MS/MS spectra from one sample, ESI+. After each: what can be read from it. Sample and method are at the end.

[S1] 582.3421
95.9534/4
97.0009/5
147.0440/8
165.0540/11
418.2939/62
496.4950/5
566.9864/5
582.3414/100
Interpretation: Ion formula probably C34H48NO7+. Estimated probability 0.62. tR 653 s.
Annotated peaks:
147.0440: C9H7O2+
165.0540: C9H9O3+
418.2939: C25H40NO4+
582.3414: C34H48NO7+ precursor

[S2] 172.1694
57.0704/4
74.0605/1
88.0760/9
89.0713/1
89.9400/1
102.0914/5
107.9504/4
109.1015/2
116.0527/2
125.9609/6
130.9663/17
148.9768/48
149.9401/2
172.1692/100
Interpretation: Likely formula C10H21NO ([M+H]+, ion C10H22NO+). tR 755 s.

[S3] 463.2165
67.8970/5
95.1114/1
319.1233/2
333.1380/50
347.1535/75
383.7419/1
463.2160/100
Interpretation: Tentative formulas, best first: C34H27N2+ (score 0.65, explains 81%). If C34H27N2+: peaks explained: 347.1535 C25H19N2+, 333.1380 C24H17N2+. tR 827 s.

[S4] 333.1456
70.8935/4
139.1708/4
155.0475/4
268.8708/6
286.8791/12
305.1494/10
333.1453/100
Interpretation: The ion is C20H22NaO3+. Another ion of the same compound would help confirm this. tR 913 s.

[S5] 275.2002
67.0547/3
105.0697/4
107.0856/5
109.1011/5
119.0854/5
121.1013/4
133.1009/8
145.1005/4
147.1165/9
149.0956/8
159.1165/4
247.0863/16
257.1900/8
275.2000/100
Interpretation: The ion is C18H27O2+. Estimated probability 1.00. tR 744 s.
Annotated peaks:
67.0547: C5H7+
105.0697: C8H9+
107.0856: C8H11+
109.1011: C8H13+
119.0854: C9H11+
121.1013: C9H13+
133.1009: C10H13+
145.1005: C11H13+
147.1165: C11H15+
149.0956: C10H13O+
159.1165: C12H15+
257.1900: C18H25O+ loss of H2O
275.2000: C18H27O2+ precursor

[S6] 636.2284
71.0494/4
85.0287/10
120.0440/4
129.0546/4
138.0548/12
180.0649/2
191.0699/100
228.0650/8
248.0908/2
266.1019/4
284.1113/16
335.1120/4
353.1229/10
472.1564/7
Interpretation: Ion formula probably C30H38NO14+. Estimated probability 0.53. tR 583 s.
Annotated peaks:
71.0494: C4H7O+
85.0287: C4H5O2+
138.0548: C7H8NO2+
191.0699: C11H11O3+
228.0650: C13H10NO3+
266.1019: C13H16NO5+
353.1229: C17H21O8+

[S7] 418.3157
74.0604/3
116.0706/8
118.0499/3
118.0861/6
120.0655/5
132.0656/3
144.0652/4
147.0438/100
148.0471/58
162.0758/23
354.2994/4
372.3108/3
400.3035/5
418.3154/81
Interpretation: Likely formula C22H43NO6 ([M+H]+, ion C22H44NO6+). Estimated probability 0.71. tR 820 s.
Annotated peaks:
116.0706: C5H10NO2+
118.0861: C5H12NO2+
120.0655: C4H10NO3+
147.0438: C9H7O2+
162.0758: C6H12NO4+
418.3154: C22H44NO6+ precursor

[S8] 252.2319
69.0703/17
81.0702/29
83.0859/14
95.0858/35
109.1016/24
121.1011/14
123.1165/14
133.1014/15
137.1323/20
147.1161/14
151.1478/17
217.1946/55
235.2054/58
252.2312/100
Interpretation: Likely formula C16H29NO ([M+H]+, ion C16H30NO+). Estimated probability 0.82. tR 865 s.
Annotated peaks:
69.0703: C5H9+
81.0702: C6H9+
83.0859: C6H11+
95.0858: C7H11+
109.1016: C8H13+
121.1011: C9H13+
123.1165: C9H15+
133.1014: C10H13+
137.1323: C10H17+
151.1478: C11H19+
217.1946: C16H25+ loss of H2O + NH3
235.2054: C16H27O+ loss of NH3
252.2312: C16H30NO+ precursor

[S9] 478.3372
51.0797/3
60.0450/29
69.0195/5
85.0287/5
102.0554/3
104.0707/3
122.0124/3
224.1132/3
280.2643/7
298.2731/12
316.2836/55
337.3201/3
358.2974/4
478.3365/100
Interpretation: A weak lead: HexCer 18:0;O2, C24H47NO8, [M+H]+. Estimated probability 0.61. tR 746 s.
Annotated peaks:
60.0450: C2H6NO+
85.0287: C4H5O2+
102.0554: C4H8NO2+
104.0707: C4H10NO2+
224.1132: C8H18NO6+
298.2731: C18H36NO2+
316.2836: C18H38NO3+
478.3365: C24H48NO8+ precursor

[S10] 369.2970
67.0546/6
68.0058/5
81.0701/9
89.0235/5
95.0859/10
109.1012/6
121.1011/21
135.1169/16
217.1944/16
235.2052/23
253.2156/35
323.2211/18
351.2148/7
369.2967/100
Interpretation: Small ions: 135.1169 C10H15+, 121.1011 C9H13+, 109.1012 C8H13+, 95.0859 C7H11+, 89.0235 C3H5O3+, 81.0701 C6H9+, 67.0546 C5H7+. tR 650 s.

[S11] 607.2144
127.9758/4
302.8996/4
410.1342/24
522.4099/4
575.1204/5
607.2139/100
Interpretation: Ion formula probably C31H36NaO11+. Estimated probability 0.53. tR 573 s.
Chance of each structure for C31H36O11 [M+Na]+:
0.15 buddlenol B, COc1cc(C(O)C(CO)Oc2c(OC)cc(C3Oc4c(OC)cc(C=CCO)cc4C3CO)cc2OC)ccc1O
0.04 Hedyotol C, COc1cc(C(O)C(CO)Oc2c(OC)cc(C3OCC4C(c5ccc(O)c(OC)c5)OCC34)cc2OC)ccc1O
0.81 not listed
Annotated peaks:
410.1342: C21H23NaO7+•
607.2139: C31H36NaO11+ precursor

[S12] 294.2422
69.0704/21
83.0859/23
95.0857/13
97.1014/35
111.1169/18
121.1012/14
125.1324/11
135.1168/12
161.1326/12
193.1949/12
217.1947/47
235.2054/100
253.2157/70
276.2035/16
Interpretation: Tentative formulas, best first: C18H32NO2+ (score 0.87, explains 80%). If C18H32NO2+: main product ions: 253.2157 C16H29O2+, 235.2054 C16H27O+, 217.1947 C16H25+, 193.1949 C14H25+, 161.1326 C12H17+, 135.1168 C10H15+, 125.1324 C9H17+, 121.1012 C9H13+, 111.1169 C8H15+, 97.1014 C7H13+, 95.0857 C7H11+, 83.0859 C6H11+, 69.0704 C5H9+. tR 645 s.

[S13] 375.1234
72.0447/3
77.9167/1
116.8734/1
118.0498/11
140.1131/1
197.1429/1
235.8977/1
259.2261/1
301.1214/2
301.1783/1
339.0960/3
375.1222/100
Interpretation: Small ions: 118.0498 C4H8NO3+, 72.0447 C3H6NO+. tR 821 s.

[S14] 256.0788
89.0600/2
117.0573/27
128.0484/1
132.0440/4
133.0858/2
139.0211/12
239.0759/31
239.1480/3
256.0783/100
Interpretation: Likely formula C15H13NOS ([M+H]+, ion C15H14NOS+). Estimated probability 0.71. tR 630 s.
Chance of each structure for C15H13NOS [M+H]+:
0.08 4-(3-methoxyphenyl)sulfanyl-1H-indole, COc1cccc(Sc2cccc3[nH]ccc23)c1
0.03 2-(3-methoxyphenyl)sulfanyl-1H-indole, COc1cccc(Sc2cc3ccccc3[nH]2)c1
0.89 not listed
Annotated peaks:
117.0573: C8H7N+•
132.0440: C8H6NO+
139.0211: C7H7OS+
239.0759: C15H13NS+•
256.0783: C15H14NOS+ precursor

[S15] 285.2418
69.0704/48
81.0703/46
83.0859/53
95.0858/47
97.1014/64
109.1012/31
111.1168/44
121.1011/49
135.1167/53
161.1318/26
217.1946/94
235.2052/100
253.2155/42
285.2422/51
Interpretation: The ion is C17H33O3+. Estimated probability 1.00. tR 770 s.
Annotated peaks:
69.0704: C5H9+
81.0703: C6H9+
83.0859: C6H11+
95.0858: C7H11+
97.1014: C7H13+
109.1012: C8H13+
111.1168: C8H15+
121.1011: C9H13+
135.1167: C10H15+
217.1946: C16H25+ loss of CH8O3
235.2052: C16H27O+ loss of CH6O2
253.2155: C16H29O2+ loss of CH4O
285.2422: C17H33O3+ precursor

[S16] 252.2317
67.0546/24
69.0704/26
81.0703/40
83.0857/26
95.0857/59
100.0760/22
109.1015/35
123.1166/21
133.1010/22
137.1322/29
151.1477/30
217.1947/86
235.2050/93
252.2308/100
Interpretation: Likely formula C16H29NO ([M+H]+, ion C16H30NO+). Estimated probability 0.81. tR 752 s.
Annotated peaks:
67.0546: C5H7+
69.0704: C5H9+
81.0703: C6H9+
83.0857: C6H11+
95.0857: C7H11+
100.0760: C5H10NO+
109.1015: C8H13+
123.1166: C9H15+
133.1010: C10H13+
137.1322: C10H17+
151.1477: C11H19+
217.1947: C16H25+ loss of H2O + NH3
235.2050: C16H27O+ loss of NH3
252.2308: C16H30NO+ precursor

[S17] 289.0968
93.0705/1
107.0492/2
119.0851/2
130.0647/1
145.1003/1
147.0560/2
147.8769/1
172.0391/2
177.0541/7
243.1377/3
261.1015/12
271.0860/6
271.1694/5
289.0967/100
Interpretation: Ion formula probably C18H13N2O2+. tR 686 s.

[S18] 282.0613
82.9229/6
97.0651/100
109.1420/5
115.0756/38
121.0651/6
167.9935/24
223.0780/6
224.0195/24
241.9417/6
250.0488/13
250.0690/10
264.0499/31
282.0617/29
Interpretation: Likely formula C13H15NO2S2 ([M+H]+, ion C13H16NO2S2+). Class: Benzothiazoles. This scan alone may not settle the call. Estimated probability 0.86. tR 706 s.
Chance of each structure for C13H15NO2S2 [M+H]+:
0.06 CC(=O)CC(O)CCSc1nc2ccccc2s1 (in silico)
0.04 CC(=O)CC(C)(O)CSc1nc2ccccc2s1 (in silico)
0.90 not listed
Annotated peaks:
97.0651: C6H9O+
115.0756: C6H11O2+
121.0651: C8H9O+
167.9935: C7H6NS2+
223.0780: C12H15O2S+ loss of CHNS
224.0195: C10H10NOS2+ loss of C3H6O
282.0617: C13H16NO2S2+ precursor

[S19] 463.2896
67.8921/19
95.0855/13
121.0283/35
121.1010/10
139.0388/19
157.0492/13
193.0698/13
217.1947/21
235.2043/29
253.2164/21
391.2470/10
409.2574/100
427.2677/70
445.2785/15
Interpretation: Neutral losses: H2O to 445.2785, 2 H2O to 427.2677, 3 H2O to 409.2574. Small ions: 157.0492 C7H9O4+, 139.0388 C7H7O3+, 121.1010 C9H13+, 95.0855 C7H11+. tR 597 s.

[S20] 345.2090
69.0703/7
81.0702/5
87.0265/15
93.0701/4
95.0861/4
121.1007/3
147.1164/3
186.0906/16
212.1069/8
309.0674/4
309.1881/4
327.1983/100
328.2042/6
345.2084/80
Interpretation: Neutral losses: H2O to 327.1983. Small ions: 69.0703 C5H9+. Tentative formulas, best first: C18H33O4S+ (score 0.49, explains 71%). tR 637 s.

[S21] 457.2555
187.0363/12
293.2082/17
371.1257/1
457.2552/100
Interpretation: Likely formula C25H38O6 ([M+Na]+, ion C25H38NaO6+). Estimated probability 0.77. tR 813 s.
Annotated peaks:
187.0363: C9H8NaO3+
293.2082: C16H30NaO3+
457.2552: C25H38NaO6+ precursor

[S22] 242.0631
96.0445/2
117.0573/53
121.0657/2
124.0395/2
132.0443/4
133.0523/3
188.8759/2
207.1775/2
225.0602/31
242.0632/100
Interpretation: Tentative formulas, best first: C14H12NOS+ (score 0.78, explains 76%); C8H13NNaO6+ (score 0.22, explains 83%). The first would be C14H11NOS as [M+H]+. tR 576 s.

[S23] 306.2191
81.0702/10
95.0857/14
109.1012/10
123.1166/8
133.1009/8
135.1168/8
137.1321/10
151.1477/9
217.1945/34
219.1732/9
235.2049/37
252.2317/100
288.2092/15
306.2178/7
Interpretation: Neutral losses: H2O to 288.2092. Small ions: 151.1477 C11H19+, 137.1321 C10H17+, 135.1168 C10H15+, 133.1009 C10H13+, 123.1166 C9H15+, 109.1012 C8H13+, 95.0857 C7H11+, 81.0702 C6H9+. tR 845 s.

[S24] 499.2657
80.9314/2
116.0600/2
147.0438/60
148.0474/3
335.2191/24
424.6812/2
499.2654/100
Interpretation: Ion formula probably C27H40NaO7+. Estimated probability 0.77. tR 914 s.
Annotated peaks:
147.0438: C9H7O2+
335.2191: C18H32NaO4+
499.2654: C27H40NaO7+ precursor

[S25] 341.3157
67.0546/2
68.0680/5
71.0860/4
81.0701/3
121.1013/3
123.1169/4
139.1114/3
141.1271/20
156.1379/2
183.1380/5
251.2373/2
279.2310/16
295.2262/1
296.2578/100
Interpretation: Neutral losses: C2H7N to 296.2578. Tentative formulas, best first: C20H41N2O2+ (score 0.88, explains 71%). The first would be C20H40N2O2 as [M+H]+. If C20H41N2O2+: assigned ions: 296.2578 C18H34NO2+, 183.1380 C11H19O2+, 141.1271 C9H17O+. tR 919 s.

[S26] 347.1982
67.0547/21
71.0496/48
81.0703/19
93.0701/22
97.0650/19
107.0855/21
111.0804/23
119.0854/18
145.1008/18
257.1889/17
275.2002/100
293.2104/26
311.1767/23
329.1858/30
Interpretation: Neutral losses: 2 H2O to 311.1767. Small ions: 145.1008 C11H13+, 119.0854 C9H11+, 111.0804 C7H11O+, 107.0855 C8H11+, 97.0650 C6H9O+, 93.0701 C7H9+, 71.0496 C4H7O+. tR 705 s.

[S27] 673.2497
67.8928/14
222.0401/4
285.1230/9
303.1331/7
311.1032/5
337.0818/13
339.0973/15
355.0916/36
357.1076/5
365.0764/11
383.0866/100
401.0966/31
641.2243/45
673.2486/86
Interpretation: Likely formula C35H36N4O10 ([M+H]+, ion C35H37N4O10+). Class: Tetrapyrroles and derivatives. Estimated probability 0.87. tR 597 s.
Annotated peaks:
222.0401: C10H8NO5+
285.1230: C16H17N2O3+
303.1331: C16H19N2O4+
311.1032: C17H15N2O4+
337.0818: C18H13N2O5+
339.0973: C18H15N2O5+
355.0916: C18H15N2O6+
357.1076: C18H17N2O6+
365.0764: C19H13N2O6+
383.0866: C19H15N2O7+
401.0966: C19H17N2O8+
641.2243: C34H33N4O9+ loss of CH4O
673.2486: C35H37N4O10+ precursor

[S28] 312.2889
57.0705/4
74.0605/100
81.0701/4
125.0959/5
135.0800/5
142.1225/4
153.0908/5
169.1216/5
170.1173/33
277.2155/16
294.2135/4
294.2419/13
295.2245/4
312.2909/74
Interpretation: Ion formula probably C19H38NO2+. Estimated probability 0.66. tR 871 s.
Annotated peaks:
74.0605: C3H8NO+
125.0959: C8H13O+
135.0800: C9H11O+
142.1225: C8H16NO+
153.0908: C9H13O2+
169.1216: C10H17O2+
170.1173: C9H16NO2+
312.2909: C19H38NO2+ precursor

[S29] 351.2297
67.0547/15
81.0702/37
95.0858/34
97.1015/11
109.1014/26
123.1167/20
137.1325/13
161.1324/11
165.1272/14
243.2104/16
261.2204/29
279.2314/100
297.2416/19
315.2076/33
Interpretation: Small ions: 165.1272 C11H17O+, 161.1324 C12H17+, 137.1325 C10H17+, 123.1167 C9H15+, 109.1014 C8H13+, 97.1015 C7H13+, 95.0858 C7H11+, 81.0702 C6H9+, 67.0547 C5H7+. tR 750 s.

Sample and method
Species: Solanum
Mass spectrometer: Q Exactive Plus
Preparation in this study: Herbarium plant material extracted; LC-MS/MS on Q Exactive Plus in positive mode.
Method: positive mode, Q Exactive Plus
Material: herbarium plant specimen
Study: RFA Herbarium Solanum samples 2018
Keywords: Solanum, Herbarium
Repository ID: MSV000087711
